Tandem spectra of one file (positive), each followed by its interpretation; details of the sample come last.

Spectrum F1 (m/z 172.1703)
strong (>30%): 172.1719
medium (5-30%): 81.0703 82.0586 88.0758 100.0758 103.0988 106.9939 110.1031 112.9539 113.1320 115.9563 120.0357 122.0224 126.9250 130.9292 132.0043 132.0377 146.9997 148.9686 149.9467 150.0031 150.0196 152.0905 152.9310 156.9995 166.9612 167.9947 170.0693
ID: No annotation. RT = 3.1 min

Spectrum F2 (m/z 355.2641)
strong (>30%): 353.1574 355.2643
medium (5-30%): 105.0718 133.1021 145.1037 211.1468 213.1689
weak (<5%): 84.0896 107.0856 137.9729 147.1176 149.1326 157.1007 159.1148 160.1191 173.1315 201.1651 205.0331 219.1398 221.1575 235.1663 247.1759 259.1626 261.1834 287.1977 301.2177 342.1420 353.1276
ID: The ion is C24H35O2+. RT = 3.0 min

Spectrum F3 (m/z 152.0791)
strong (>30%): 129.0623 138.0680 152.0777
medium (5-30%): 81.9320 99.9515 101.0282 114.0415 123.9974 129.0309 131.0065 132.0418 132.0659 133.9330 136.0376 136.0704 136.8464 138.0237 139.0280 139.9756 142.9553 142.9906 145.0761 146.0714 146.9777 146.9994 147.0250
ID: Not annotated. RT = 3.1 min

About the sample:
Mass spectrometer: maXis
Study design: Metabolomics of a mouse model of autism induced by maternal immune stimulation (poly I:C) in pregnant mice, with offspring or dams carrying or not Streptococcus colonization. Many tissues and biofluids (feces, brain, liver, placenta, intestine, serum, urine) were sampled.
This injection: run type: pooled QC
Study: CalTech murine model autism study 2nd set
